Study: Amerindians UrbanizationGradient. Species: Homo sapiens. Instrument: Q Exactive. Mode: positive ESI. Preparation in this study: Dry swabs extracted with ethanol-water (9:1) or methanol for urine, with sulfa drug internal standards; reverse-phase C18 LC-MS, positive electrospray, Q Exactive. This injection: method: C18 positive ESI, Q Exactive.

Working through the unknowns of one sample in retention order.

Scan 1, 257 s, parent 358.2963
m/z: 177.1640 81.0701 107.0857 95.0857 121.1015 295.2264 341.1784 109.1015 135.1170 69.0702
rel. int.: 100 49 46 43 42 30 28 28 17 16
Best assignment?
Ion C20H40NO4+, likely [M+NH4]+ of C20H36O4; structure open.
Peak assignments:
- 69.0702 C5H9+
- 81.0701 C6H9+
- 95.0857 C7H11+
- 107.0857 C8H11+
- 109.1015 C8H13+
- 135.1170 C10H15+
- 177.1640 C13H21+ (C7H19NO4 lost)
- 295.2264 C18H31O3+ (C2H9NO lost)

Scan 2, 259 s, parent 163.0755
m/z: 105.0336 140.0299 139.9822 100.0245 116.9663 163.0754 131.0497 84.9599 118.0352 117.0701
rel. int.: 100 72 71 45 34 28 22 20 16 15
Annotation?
Tentative composition C10H11O2+. This scan alone may not settle the call. Much of the strong signal is not assigned to this ion.

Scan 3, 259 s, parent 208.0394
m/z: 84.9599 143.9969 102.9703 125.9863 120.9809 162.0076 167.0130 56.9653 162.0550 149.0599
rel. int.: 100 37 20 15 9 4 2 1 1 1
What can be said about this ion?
Probably not a sample metabolite as such: calcium adduct ion, CaC7H10N3O2+.

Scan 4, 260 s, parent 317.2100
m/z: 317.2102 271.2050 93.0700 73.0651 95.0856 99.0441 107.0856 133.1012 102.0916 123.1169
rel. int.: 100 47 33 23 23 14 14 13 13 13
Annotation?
Ion C18H30NaO3+, likely [M+Na]+ of C18H30O3; structure open. Another ion of the same compound would help confirm this.
Peak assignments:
- 73.0651 C4H9O+
- 93.0700 C7H9+
- 95.0856 C7H11+
- 99.0441 C5H7O2+
- 107.0856 C8H11+
- 123.1169 C9H15+ (C9H15NaO3 lost)
- 133.1012 C10H13+ (C8H17NaO3 lost)
- 271.2050 C17H28NaO+ (CH2O2 lost)
- 317.2102 C18H30NaO3+ precursor

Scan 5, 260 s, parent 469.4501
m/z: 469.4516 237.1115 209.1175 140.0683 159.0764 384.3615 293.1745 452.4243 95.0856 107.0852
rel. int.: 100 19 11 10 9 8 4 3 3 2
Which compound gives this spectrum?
Losses from the precursor: NH3 to 452.4243. Small ions: 107.0852 C8H11+, 95.0856 C7H11+.

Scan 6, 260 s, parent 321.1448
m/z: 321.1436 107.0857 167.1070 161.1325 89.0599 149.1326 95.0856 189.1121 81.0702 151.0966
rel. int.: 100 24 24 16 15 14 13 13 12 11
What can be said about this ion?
Tentative composition C16H21N2O5+. This spectrum alone may not be enough to confirm it.
Peak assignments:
- 81.0702 C6H9+
- 89.0599 C4H9O2+
- 95.0856 C7H11+
- 107.0857 C8H11+
- 149.1326 C11H17+ (C5H4N2O5 lost)
- 151.0966 C6H15O4+ (C10H6N2O lost)
- 161.1325 C12H17+ (C4H4N2O5 lost)
- 167.1070 C10H15O2+ (C6H6N2O3 lost)
- 189.1121 C9H17O4+ (C7H4N2O lost)
- 321.1436 C16H21N2O5+ precursor

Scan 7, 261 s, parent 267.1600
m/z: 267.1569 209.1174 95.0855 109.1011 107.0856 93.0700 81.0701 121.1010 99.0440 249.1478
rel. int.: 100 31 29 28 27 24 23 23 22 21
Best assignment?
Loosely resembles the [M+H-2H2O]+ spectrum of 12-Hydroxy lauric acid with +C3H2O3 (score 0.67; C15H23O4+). Ranked ion formulas (unconfirmed): C15H23O4+ 0.86. Under C15H23O4+: fragments: 249.1478 C15H21O3+, 209.1174 C12H17O3+, 109.1011 C8H13+, 107.0856 C8H11+, 99.0440 C5H7O2+, 95.0855 C7H11+, 93.0700 C7H9+, 81.0701 C6H9+.

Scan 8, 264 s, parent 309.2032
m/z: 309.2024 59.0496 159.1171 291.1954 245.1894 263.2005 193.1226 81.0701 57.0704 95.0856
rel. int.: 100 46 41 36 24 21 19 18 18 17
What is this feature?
Small ions: 95.0856 C7H11+, 81.0701 C6H9+, 59.0496 C3H7O+, 57.0704 C4H9+.

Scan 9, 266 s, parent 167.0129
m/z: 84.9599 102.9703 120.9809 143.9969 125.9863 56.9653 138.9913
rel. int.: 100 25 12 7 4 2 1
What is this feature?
Reads as inorganic or metal-containing ion.

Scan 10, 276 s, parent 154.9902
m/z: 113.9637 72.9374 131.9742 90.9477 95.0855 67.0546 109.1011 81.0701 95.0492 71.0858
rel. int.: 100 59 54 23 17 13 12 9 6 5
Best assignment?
Probably not a sample metabolite as such: iron adduct ion, FeC4H7N2O+.

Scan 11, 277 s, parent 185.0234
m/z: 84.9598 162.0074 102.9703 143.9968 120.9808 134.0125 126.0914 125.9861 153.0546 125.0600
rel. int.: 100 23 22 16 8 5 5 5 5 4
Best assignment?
Probably not a sample metabolite as such: calcium adduct ion, CaC5H9N2O3+.

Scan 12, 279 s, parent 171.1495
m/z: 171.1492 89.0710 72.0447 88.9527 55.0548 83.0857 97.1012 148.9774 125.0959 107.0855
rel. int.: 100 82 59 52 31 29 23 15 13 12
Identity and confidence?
Tentatively 3-Cyclohexyl-1,1-dimethylurea, CN(C)C(=O)NC1CCCCC1 (C9H18N2O, [M+H]+).
Peak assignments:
- 55.0548 C4H7+ (C5H12N2O lost)
- 72.0447 C3H6NO+ (C6H13N lost)
- 83.0857 C6H11+ (C3H8N2O lost)
- 89.0710 C3H9N2O+ (C6H10 lost)
- 97.1012 C7H13+ (C2H6N2O lost)
- 107.0855 C8H11+ (CH8N2O lost)
- 125.0959 C8H13O+ (CH6N2 lost)
- 171.1492 C9H19N2O+ precursor
Candidates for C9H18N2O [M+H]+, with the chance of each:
- 3-Cyclohexyl-1,1-dimethylurea, CN(C)C(=O)NC1CCCCC1, p=0.52
- something else, p=0.48

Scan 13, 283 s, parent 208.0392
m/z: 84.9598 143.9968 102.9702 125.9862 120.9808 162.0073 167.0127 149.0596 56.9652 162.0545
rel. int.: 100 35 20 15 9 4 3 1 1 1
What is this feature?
Probably not a sample metabolite as such: calcium adduct ion, CaC7H10N3O2+.

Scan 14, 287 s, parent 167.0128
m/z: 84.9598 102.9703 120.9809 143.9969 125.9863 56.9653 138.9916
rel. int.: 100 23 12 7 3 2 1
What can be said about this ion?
Reads as inorganic or metal-containing ion.

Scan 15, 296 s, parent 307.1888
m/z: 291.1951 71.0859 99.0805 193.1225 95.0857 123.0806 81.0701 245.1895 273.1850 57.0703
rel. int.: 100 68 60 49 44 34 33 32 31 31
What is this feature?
The ion is C18H27O4+.
Peak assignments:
- 57.0703 C4H9+
- 71.0859 C5H11+
- 81.0701 C6H9+
- 95.0857 C7H11+
- 99.0805 C6H11O+
- 123.0806 C8H11O+ (C10H16O3 lost)
- 193.1225 C12H17O2+ (C6H10O2 lost)
- 245.1895 C17H25O+ (CH2O3 lost)

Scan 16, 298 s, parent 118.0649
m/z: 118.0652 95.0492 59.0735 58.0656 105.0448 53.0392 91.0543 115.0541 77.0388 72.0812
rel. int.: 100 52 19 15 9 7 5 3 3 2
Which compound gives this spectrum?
Tentative composition C8H8N+.

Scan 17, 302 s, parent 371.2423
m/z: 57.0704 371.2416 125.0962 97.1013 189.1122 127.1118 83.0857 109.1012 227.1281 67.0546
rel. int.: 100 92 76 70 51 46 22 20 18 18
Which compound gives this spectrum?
Tentative composition C20H35O6+.
Peak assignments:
- 57.0704 C4H9+
- 67.0546 C5H7+
- 83.0857 C6H11+
- 97.1013 C7H13+
- 109.1012 C8H13+
- 125.0962 C8H13O+
- 127.1118 C8H15O+
- 189.1122 C9H17O4+ (C11H18O2 lost)
- 227.1281 C12H19O4+ (C8H16O2 lost)
- 371.2416 C20H35O6+ precursor

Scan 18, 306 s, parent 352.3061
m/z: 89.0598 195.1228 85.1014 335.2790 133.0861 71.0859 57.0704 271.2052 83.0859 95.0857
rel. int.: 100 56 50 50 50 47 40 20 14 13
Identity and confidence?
Tentatively 2-[2-[2-(2-decoxyethoxy)ethoxy]ethoxy]ethanol, CCCCCCCCCCOCCOCCOCCOCCO or a related isomer (C18H38O5, [M+NH4]+).
Peak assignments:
- 57.0704 C4H9+
- 71.0859 C5H11+
- 83.0859 C6H11+
- 85.1014 C6H13+
- 95.0857 C7H11+
- 195.1228 C8H19O5+ (C10H23N lost)
- 335.2790 C18H39O5+ (NH3 lost)
Candidates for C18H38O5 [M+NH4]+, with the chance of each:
- 2-[2-[2-(2-decoxyethoxy)ethoxy]ethoxy]ethanol, CCCCCCCCCCOCCOCCOCCOCCO, p=0.60
- 2-[2-[2-[2-(8-methylnonoxy)ethoxy]ethoxy]ethoxy]ethanol, CC(C)CCCCCCCOCCOCCOCCOCCO, p=0.03
- something else, p=0.37

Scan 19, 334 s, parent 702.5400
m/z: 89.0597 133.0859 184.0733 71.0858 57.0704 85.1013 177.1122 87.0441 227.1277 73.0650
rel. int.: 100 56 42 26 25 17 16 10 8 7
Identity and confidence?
Small ions: 89.0597 C4H9O2+, 87.0441 C4H7O2+, 85.1013 C6H13+, 71.0858 C5H11+, 57.0704 C4H9+. Often a marker: 89.0597 (polyethylene glycol unit); isomers are possible.

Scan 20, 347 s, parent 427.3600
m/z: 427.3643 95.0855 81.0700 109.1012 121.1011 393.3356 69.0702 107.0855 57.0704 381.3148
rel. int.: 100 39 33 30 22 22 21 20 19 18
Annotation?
Small ions: 109.1012 C8H13+, 107.0855 C8H11+, 95.0855 C7H11+, 81.0700 C6H9+, 69.0702 C5H9+, 57.0704 C4H9+.

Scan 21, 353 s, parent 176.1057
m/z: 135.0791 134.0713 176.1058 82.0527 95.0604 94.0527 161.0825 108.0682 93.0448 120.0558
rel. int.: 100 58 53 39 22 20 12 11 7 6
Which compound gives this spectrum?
Tentative composition C11H14NO+. Possibly formed in the source.

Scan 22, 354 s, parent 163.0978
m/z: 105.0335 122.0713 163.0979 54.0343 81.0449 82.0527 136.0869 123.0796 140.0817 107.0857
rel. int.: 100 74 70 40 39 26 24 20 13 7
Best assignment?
The ion is C8H11N4+.
Peak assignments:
- 54.0343 C3H4N+ (C5H7N3 lost)
- 81.0449 C4H5N2+ (C4H6N2 lost)
- 122.0713 C6H8N3+ (C2H3N lost)
- 123.0796 C6H9N3+•
- 136.0869 C7H10N3+ (HCN lost)
- 163.0979 C8H11N4+ precursor

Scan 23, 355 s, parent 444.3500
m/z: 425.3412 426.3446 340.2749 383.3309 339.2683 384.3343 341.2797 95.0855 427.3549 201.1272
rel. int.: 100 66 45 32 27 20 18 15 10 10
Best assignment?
Small ions: 95.0855 C7H11+.

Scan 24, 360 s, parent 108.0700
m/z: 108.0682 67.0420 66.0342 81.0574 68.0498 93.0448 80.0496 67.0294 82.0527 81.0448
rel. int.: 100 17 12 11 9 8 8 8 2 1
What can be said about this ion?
Small ions: 93.0448 C5H5N2+, 81.0448 C4H5N2+, 80.0496 C5H6N+, 68.0498 C4H6N+, 67.0294 C3H3N2+, 66.0342 C4H4N+.

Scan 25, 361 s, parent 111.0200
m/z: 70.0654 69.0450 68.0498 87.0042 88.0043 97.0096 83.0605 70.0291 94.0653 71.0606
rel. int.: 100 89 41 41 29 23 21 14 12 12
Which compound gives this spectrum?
No confident match or formula.

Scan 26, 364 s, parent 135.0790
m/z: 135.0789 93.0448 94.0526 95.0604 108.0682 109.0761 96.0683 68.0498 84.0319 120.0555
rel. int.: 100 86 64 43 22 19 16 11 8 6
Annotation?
Losses from the precursor: HCN to 108.0682. Small ions: 95.0604 C5H7N2+, 93.0448 C5H5N2+, 68.0498 C4H6N+.

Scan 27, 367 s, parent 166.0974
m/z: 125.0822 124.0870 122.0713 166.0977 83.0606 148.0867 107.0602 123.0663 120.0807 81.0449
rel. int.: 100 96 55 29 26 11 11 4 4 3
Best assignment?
Ion C8H12N3O+, likely [M+H]+ of C8H11N3O; structure open.
Peak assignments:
- 83.0606 C4H7N2+ (C4H5NO lost)
- 107.0602 C6H7N2+ (C2H5NO lost)
- 122.0713 C6H8N3+ (C2H4O lost)
- 124.0870 C6H10N3+ (C2H2O lost)
- 148.0867 C8H10N3+ (H2O lost)
- 166.0977 C8H12N3O+ precursor
Candidates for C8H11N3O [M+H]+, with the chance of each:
- N-[(2-methylpyrimidin-4-yl)methyl]acetamide, CC(=O)NCc1ccnc(C)n1, p=0.05
- CC(=O)Cc1cnc(C)nc1N (in silico), p=0.05
- Cc1ncc(CCC=O)c(N)n1 (in silico), p=0.03
- something else, p=0.87

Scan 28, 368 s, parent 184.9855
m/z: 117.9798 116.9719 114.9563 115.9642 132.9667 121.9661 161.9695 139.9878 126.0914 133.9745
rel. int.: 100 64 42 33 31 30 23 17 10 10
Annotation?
Reads as inorganic or metal-containing ion.

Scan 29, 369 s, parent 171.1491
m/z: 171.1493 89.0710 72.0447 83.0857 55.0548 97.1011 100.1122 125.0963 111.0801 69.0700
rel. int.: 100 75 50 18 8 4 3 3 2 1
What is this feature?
Ion C9H19N2O+, likely [M+H]+ of C9H18N2O; structure open.
Peak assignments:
- 55.0548 C4H7+ (C5H12N2O lost)
- 72.0447 C3H6NO+ (C6H13N lost)
- 83.0857 C6H11+ (C3H8N2O lost)
- 89.0710 C3H9N2O+ (C6H10 lost)
- 97.1011 C7H13+ (C2H6N2O lost)
- 100.1122 C6H14N+ (C3H5NO lost)
- 125.0963 C8H13O+ (CH6N2 lost)
- 171.1493 C9H19N2O+ precursor
Candidates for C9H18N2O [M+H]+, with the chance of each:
- 3-Cyclohexyl-1,1-dimethylurea, CN(C)C(=O)NC1CCCCC1, p=0.28
- something else, p=0.72

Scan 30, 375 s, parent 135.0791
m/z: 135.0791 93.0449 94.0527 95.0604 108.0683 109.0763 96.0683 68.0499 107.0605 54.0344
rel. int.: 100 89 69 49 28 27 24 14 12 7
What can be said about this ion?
Losses from the precursor: HCN to 108.0683. Small ions: 95.0604 C5H7N2+, 68.0499 C4H6N+.

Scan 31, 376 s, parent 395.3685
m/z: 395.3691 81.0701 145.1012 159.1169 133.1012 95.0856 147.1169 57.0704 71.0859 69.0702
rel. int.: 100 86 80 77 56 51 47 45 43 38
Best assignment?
Ion C29H47+, likely [M+H-2H2O]+ of C29H50O2; structure open.
Peak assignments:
- 57.0704 C4H9+
- 69.0702 C5H9+
- 71.0859 C5H11+
- 81.0701 C6H9+
- 95.0856 C7H11+
- 133.1012 C10H13+
- 145.1012 C11H13+
- 147.1169 C11H15+
- 159.1169 C12H15+
- 395.3691 C29H47+ precursor

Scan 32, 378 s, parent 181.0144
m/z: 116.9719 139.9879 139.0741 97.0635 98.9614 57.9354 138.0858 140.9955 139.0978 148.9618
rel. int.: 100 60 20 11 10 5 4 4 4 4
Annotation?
Probably not a sample metabolite as such: nickel adduct ion, NiC6H9N3+.

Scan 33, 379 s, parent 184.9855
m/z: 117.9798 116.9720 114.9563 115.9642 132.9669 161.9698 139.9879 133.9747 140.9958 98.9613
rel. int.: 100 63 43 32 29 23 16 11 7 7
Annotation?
Reads as inorganic or metal-containing ion.

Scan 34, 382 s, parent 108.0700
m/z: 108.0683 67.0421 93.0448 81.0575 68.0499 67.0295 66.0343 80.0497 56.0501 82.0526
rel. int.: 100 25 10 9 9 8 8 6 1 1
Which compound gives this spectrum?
Small ions: 93.0448 C5H5N2+, 80.0497 C5H6N+, 68.0499 C4H6N+, 67.0295 C3H3N2+, 66.0343 C4H4N+.
